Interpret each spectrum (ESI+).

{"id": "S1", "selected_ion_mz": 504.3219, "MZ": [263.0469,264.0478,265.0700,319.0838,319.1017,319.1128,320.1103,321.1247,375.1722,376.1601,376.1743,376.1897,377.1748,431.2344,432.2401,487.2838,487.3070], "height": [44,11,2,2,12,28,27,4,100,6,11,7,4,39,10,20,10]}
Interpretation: Ion formula probably C29H47NO4P+. Confidence 0.62. Observed at 1.8 min. CE 20.
Possible structures for C29H43O4P [M+NH4]+ (probability): CC(C)(C)c1cc2c(c(C(C)(C)C)c1)OP(=O)(O)Oc1c(cc(C(C)(C)C)cc1C(C)(C)C)C2, p=0.49; something else, p=0.51
Peaks: 431.2344: C25H36O4P+ (loss of C4H11N); 375.1722: C21H28O4P+; 321.1247: C17H22O4P+; 319.1128: C17H20O4P+

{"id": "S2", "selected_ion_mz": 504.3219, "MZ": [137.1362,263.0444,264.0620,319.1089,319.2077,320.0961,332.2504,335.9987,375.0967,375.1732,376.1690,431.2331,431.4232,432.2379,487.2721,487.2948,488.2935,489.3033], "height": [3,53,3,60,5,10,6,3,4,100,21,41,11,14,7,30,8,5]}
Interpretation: Ion formula probably C29H47NO4P+. Confidence 0.75. Observed at 1.8 min. CE 20.
Peaks: 488.2935: C28H43NO4P+ (loss of CH4); 487.2948: C29H44O4P+ (loss of NH3); 431.2331: C25H36O4P+ (loss of C4H11N); 376.1690: C20H27NO4P+; 375.1732: C21H28O4P+; 319.1089: C17H20O4P+; 263.0444: C13H12O4P+

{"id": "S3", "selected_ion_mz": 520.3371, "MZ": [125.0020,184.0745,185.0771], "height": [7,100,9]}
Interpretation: Probably LPC 18:2, C26H50NO7P, as [M+H]+. Confidence 0.84. Observed at 1.6 min. CE 20.

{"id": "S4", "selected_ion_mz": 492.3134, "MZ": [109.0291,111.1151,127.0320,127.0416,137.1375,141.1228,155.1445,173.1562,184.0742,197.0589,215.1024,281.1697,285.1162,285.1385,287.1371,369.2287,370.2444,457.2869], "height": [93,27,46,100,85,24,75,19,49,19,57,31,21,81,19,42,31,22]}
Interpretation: Fragments with one fitting formula: 155.1445 C10H19O+, 111.1151 C8H15+. Formula: undetermined. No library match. Observed at 1.9 min. CE 20.

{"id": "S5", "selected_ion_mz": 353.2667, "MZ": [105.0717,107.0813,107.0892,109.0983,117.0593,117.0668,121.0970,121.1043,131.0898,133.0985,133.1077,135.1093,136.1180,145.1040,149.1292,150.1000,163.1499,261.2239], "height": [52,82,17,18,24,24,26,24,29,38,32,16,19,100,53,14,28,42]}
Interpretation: Ion formula C21H37O4+; adduct and structure open. This scan alone may not settle the call. Some main peaks are unassigned, so the spectrum may be mixed. Observed at 2.0 min. CE 20.

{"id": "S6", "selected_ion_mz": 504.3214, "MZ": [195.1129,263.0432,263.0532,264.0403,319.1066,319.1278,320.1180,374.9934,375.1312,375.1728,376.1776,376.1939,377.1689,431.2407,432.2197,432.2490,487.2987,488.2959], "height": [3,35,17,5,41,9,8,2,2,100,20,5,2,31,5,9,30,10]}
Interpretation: Tentatively CC(C)(C)c1cc2c(c(C(C)(C)C)c1)OP(=O)(O)Oc1c(cc(C(C)(C)C)cc1C(C)(C)C)C2 (C29H43O4P, [M+NH4]+). Confidence 0.60. Observed at 1.9 min. CE 20.
Possible structures for C29H43O4P [M+NH4]+ (probability): CC(C)(C)c1cc2c(c(C(C)(C)C)c1)OP(=O)(O)Oc1c(cc(C(C)(C)C)cc1C(C)(C)C)C2, p=0.60; something else, p=0.40
Peaks: 488.2959: C28H43NO4P+ (loss of CH4); 487.2987: C29H44O4P+ (loss of NH3); 375.1728: C21H28O4P+; 319.1066: C17H20O4P+; 264.0403: C12H11NO4P+

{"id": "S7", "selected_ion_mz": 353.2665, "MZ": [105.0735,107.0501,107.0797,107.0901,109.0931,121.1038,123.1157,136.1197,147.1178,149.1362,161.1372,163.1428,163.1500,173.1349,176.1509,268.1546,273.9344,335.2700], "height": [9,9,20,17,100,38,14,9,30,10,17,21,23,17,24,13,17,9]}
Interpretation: Ion formula C21H37O4+; adduct and structure open. This scan alone may not settle the call. Some main peaks are unassigned, so the spectrum may be mixed. Observed at 2.0 min. CE 20.

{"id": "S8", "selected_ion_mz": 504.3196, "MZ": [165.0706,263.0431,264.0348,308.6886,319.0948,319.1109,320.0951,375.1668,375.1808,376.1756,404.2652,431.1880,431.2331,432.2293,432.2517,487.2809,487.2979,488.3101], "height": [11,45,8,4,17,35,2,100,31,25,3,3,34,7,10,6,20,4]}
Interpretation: Ion formula probably C29H47NO4P+. Some main peaks are unassigned, so the spectrum may be mixed. Observed at 1.8 min. CE 20.

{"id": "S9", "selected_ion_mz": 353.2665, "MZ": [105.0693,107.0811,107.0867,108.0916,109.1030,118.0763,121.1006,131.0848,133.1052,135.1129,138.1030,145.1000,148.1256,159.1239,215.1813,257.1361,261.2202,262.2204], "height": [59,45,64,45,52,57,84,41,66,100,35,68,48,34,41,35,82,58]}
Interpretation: Ion formula C21H37O4+; adduct and structure open. This scan alone may not settle the call. Confidence 0.91. Observed at 2.0 min. CE 20.
Peaks: 261.2202: C18H29O+ (loss of C3H8O3); 145.1000: C11H13+; 131.0848: C10H11+; 121.1006: C9H13+; 109.1030: C8H13+; 107.0867: C8H11+; 105.0693: C8H9+

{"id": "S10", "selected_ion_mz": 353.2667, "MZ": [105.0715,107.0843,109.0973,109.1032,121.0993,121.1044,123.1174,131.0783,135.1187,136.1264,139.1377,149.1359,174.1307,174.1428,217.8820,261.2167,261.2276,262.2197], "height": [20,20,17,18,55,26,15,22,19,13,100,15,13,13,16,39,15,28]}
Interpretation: Ion formula C21H37O4+; adduct and structure open. This scan alone may not settle the call. Some main peaks are unassigned, so the spectrum may be mixed. Observed at 2.0 min. CE 20.

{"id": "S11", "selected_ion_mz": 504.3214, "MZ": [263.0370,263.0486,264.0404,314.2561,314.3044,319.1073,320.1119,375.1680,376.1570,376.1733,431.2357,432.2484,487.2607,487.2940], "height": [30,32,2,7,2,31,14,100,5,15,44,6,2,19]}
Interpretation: Tentatively CC(C)(C)c1cc2c(c(C(C)(C)C)c1)OP(=O)(O)Oc1c(cc(C(C)(C)C)cc1C(C)(C)C)C2 (C29H43O4P, [M+NH4]+). Confidence 0.60. Observed at 1.9 min. CE 20.
Possible structures for C29H43O4P [M+NH4]+ (probability): CC(C)(C)c1cc2c(c(C(C)(C)C)c1)OP(=O)(O)Oc1c(cc(C(C)(C)C)cc1C(C)(C)C)C2, p=0.60; something else, p=0.40
Peaks: 487.2940: C29H44O4P+ (loss of NH3); 431.2357: C25H36O4P+ (loss of C4H11N); 375.1680: C21H28O4P+; 319.1073: C17H20O4P+

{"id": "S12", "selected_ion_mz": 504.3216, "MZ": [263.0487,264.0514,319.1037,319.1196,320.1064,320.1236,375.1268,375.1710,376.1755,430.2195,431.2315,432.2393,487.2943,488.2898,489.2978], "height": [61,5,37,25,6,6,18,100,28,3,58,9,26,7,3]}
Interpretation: Tentatively CC(C)(C)c1cc2c(c(C(C)(C)C)c1)OP(=O)(O)Oc1c(cc(C(C)(C)C)cc1C(C)(C)C)C2 (C29H43O4P, [M+NH4]+). Confidence 0.60. Observed at 1.8 min. CE 20.
Possible structures for C29H43O4P [M+NH4]+ (probability): CC(C)(C)c1cc2c(c(C(C)(C)C)c1)OP(=O)(O)Oc1c(cc(C(C)(C)C)cc1C(C)(C)C)C2, p=0.60; something else, p=0.40
Peaks: 488.2898: C28H43NO4P+ (loss of CH4); 487.2943: C29H44O4P+ (loss of NH3); 431.2315: C25H36O4P+ (loss of C4H11N); 375.1710: C21H28O4P+

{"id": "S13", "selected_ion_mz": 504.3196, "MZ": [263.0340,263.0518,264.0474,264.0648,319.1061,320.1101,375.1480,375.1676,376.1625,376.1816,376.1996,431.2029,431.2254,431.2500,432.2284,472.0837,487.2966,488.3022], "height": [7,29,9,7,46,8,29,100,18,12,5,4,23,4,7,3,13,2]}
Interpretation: Ion formula probably C29H47NO4P+. Another ion of the same compound would help confirm this. Some main peaks are unassigned, so the spectrum may be mixed. Observed at 1.8 min. CE 20.

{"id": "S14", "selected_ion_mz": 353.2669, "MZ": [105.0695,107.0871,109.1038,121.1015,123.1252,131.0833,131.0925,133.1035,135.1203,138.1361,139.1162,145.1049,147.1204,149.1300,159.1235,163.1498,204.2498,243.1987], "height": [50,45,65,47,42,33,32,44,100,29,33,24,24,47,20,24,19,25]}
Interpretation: Ion formula probably C21H37O4+. Some main peaks are unassigned, so the spectrum may be mixed. Observed at 2.0 min. CE 20.

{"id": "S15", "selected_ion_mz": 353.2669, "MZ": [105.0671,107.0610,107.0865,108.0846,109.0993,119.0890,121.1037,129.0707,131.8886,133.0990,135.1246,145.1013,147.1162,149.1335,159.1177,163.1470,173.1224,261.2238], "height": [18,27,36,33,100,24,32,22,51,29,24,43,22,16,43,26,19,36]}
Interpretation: Ion formula probably C21H37O4+. Some main peaks are unassigned, so the spectrum may be mixed. Observed at 2.0 min. CE 20.

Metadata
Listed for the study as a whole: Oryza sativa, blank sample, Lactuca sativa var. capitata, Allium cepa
Acquired on: Waters Xevo G2 Q-Tof
Run details: tissue: pericarp; organism: Cucumis sativus
Project: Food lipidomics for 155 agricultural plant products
